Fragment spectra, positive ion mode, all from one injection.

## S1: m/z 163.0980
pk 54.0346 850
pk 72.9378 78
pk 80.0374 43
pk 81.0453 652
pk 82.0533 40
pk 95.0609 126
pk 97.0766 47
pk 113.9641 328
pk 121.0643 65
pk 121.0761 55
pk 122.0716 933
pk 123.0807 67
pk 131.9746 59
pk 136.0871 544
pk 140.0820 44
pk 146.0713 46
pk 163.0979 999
By mass alone: 136.0871 C7H10N3+, 123.0807 C8H11O+, 122.0716 C6H8N3+, 121.0761 C7H9N2+, 97.0766 C5H9N2+, 95.0609 C5H7N2+, 81.0453 C4H5N2+. Elutes at 9.9 min.

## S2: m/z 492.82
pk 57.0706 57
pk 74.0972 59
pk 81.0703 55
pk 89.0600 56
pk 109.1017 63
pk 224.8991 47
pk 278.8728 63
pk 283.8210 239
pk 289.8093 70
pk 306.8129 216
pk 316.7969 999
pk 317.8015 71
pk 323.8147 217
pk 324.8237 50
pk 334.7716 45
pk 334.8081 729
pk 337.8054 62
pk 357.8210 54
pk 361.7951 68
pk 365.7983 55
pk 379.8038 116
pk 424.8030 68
Reads as inorganic or metal-containing ion. Elutes at 10.0 min.

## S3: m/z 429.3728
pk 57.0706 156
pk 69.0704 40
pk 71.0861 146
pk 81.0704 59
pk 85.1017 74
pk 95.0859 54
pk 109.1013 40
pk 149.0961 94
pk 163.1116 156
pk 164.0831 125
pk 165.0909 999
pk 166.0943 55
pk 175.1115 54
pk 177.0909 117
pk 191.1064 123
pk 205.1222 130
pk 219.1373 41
By mass alone: 163.1116 C11H15O+, 149.0961 C10H13O+, 95.0859 C7H11+, 85.1017 C6H13+, 81.0704 C6H9+, 71.0861 C5H11+. Elutes at 9.9 min.

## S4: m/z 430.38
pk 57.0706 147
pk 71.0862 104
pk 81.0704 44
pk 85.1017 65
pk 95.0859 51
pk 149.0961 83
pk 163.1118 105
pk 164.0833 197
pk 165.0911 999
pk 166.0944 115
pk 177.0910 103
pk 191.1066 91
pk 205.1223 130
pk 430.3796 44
By mass alone: 163.1118 C11H15O+, 149.0961 C10H13O+, 95.0859 C7H11+, 85.1017 C6H13+. Elutes at 9.9 min.

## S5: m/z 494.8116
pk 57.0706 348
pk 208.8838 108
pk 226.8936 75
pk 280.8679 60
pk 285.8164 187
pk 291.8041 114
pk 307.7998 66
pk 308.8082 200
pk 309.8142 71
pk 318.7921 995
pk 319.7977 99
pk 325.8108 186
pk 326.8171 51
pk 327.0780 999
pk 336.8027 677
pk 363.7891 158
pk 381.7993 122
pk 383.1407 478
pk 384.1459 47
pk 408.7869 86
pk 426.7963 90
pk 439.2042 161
Reads as inorganic or metal-containing ion. Elutes at 9.9 min.

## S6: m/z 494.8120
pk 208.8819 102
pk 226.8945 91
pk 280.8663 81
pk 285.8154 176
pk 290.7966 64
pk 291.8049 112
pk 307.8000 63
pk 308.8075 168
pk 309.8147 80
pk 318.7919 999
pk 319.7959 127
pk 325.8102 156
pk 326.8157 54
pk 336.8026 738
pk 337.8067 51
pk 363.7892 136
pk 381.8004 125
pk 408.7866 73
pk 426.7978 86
Reads as inorganic or metal-containing ion. Elutes at 9.9 min.

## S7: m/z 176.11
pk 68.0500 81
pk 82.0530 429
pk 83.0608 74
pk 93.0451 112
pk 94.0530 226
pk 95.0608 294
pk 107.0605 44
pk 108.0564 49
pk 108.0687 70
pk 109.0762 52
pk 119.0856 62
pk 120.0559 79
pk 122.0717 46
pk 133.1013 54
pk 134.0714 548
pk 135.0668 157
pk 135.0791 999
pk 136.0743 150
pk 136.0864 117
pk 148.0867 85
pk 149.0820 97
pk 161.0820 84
Not annotated. Elutes at 10.0 min.

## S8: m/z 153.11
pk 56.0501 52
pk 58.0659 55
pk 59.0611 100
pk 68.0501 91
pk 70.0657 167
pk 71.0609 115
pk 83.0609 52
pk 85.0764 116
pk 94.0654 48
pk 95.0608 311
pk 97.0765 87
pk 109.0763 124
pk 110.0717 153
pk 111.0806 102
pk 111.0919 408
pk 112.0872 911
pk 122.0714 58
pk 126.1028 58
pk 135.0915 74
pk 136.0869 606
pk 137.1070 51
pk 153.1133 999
By mass alone: 85.0764 C4H9N2+, 71.0609 C3H7N2+. Elutes at 9.9 min.

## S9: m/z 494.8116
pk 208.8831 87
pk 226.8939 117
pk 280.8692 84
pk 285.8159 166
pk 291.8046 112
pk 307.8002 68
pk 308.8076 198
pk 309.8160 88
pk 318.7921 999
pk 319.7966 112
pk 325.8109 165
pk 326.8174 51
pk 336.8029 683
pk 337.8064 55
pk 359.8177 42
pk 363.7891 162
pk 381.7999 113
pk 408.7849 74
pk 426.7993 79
Reads as inorganic or metal-containing ion. Elutes at 10.0 min.

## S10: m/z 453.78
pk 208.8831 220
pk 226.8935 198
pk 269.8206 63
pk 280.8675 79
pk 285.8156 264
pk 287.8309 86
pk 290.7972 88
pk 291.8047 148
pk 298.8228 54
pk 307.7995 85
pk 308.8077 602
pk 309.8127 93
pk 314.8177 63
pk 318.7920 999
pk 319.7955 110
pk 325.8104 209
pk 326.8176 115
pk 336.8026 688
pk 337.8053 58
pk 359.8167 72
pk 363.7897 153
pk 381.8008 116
Reads as inorganic or metal-containing ion. Elutes at 10.0 min.

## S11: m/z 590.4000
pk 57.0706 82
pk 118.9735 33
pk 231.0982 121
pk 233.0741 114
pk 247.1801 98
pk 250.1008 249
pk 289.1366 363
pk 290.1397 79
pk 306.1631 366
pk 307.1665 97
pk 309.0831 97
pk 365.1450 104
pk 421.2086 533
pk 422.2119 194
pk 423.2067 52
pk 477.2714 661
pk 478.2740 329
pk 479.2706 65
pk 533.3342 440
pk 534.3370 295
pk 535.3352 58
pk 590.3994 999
Tentatively CCCCCCCCSc1nc(Nc2cc(C(C)(C)C)c(O)c(C(C)(C)C)c2)nc(SCCCCCCCC)n1 (C33H56N4OS2, [M+H]+). Class: Thioethers. The selected precursor is its M+1 isotope peak. Elutes at 10.0 min.

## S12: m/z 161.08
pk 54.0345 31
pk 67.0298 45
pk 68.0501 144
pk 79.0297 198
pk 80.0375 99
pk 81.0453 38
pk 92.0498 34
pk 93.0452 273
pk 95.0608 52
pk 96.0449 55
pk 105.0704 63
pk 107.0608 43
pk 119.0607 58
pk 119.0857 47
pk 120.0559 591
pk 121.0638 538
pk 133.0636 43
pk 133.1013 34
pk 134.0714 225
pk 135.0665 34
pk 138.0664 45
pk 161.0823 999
By mass alone: 107.0608 C6H7N2+, 96.0449 C5H6NO+, 95.0608 C5H7N2+, 93.0452 C5H5N2+, 92.0498 C6H6N+, 81.0453 C4H5N2+, 79.0297 C4H3N2+. Elutes at 10.0 min.

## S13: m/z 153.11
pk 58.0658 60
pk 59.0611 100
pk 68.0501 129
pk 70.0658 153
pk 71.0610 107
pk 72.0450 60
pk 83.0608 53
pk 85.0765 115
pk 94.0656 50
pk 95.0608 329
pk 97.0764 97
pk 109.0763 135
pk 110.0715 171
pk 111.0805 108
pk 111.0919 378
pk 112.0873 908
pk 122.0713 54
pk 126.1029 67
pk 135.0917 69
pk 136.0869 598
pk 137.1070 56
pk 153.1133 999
By mass alone: 85.0765 C4H9N2+. Elutes at 10.0 min.

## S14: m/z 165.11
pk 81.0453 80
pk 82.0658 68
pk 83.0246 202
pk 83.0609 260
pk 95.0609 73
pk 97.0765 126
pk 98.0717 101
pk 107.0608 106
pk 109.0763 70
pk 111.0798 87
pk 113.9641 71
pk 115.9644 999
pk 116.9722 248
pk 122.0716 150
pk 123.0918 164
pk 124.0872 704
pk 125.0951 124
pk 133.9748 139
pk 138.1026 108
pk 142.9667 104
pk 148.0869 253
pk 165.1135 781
By mass alone: 98.0717 C4H8N3+, 97.0765 C5H9N2+, 83.0609 C4H7N2+. Elutes at 9.9 min.

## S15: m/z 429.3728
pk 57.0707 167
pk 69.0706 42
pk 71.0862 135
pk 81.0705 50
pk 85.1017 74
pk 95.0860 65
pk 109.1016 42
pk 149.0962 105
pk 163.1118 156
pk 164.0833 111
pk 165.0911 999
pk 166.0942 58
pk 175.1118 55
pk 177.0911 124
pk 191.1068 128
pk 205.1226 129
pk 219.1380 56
By mass alone: 163.1118 C11H15O+, 149.0962 C10H13O+, 95.0860 C7H11+, 85.1017 C6H13+. Elutes at 9.9 min.

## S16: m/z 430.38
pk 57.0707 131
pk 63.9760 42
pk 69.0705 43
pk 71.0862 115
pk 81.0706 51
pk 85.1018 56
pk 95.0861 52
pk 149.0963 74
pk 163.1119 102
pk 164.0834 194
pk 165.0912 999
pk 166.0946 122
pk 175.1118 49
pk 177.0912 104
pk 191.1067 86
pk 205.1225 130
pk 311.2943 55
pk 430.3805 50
By mass alone: 165.0912 C10H13O2+, 163.1119 C11H15O+, 149.0963 C10H13O+, 95.0861 C7H11+, 85.1018 C6H13+. Elutes at 10.0 min.

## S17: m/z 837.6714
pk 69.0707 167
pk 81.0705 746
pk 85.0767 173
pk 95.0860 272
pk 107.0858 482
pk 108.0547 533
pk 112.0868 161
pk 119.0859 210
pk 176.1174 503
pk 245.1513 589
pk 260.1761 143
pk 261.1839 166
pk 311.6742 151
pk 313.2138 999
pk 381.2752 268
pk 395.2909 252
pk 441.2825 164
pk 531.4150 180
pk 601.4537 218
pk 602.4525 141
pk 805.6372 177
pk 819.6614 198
By mass alone: 119.0859 C9H11+, 112.0868 C5H10N3+, 107.0858 C8H11+, 95.0860 C7H11+. Elutes at 10.0 min.

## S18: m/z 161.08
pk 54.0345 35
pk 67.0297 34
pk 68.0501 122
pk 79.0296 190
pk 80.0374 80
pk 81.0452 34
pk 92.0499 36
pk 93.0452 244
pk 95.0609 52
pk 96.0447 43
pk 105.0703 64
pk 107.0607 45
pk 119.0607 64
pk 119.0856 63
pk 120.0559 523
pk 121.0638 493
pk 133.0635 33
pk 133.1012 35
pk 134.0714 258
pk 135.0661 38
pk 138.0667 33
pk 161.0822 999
By mass alone: 107.0607 C6H7N2+, 96.0447 C5H6NO+, 95.0609 C5H7N2+, 93.0452 C5H5N2+, 92.0499 C6H6N+, 81.0452 C4H5N2+, 79.0296 C4H3N2+. Elutes at 9.9 min.

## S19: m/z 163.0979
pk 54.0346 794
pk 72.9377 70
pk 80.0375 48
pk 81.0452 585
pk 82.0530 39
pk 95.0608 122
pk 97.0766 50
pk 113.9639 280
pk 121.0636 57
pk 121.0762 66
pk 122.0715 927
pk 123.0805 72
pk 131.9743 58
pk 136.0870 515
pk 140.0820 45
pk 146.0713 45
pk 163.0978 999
By mass alone: 136.0870 C7H10N3+, 123.0805 C8H11O+, 122.0715 C6H8N3+, 121.0762 C7H9N2+, 97.0766 C5H9N2+, 95.0608 C5H7N2+, 81.0452 C4H5N2+. Elutes at 9.9 min.

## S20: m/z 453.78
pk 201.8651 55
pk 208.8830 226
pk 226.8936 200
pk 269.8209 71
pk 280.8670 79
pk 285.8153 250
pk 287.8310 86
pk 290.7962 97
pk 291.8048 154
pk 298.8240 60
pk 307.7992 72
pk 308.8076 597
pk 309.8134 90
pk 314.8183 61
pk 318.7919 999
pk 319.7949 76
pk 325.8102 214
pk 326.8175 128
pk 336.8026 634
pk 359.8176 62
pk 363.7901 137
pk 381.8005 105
Reads as inorganic or metal-containing ion. Elutes at 9.9 min.

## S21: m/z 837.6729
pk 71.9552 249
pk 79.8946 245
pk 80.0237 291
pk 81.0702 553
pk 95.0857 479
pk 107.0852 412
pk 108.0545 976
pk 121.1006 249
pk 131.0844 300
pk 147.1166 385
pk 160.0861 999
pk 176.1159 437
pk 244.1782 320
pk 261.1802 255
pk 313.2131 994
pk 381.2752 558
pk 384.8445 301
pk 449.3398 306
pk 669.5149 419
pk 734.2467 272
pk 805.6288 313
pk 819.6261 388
By mass alone: 95.0857 C7H11+, 81.0702 C6H9+. Elutes at 9.9 min.

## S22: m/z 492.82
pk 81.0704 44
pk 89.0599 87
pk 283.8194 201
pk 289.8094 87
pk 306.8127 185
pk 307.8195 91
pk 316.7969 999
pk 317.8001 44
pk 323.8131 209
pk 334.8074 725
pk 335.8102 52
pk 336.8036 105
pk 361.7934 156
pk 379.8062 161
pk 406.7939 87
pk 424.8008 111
Reads as inorganic or metal-containing ion. Elutes at 9.9 min.

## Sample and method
Source: Euphorbiaceae
Mass spectrometer: Q-Exactive Plus
Study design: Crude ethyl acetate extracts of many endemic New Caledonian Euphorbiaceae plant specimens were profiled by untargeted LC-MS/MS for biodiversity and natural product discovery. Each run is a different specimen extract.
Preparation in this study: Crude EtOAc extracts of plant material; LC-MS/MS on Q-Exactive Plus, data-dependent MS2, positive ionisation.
Method: Q-Exactive Plus, ddMS2, positive mode
Extract: ethyl acetate
Setting: New Caledonia
Material: plant crude extract
Project: New Caledonian Euphorbiaceae part2
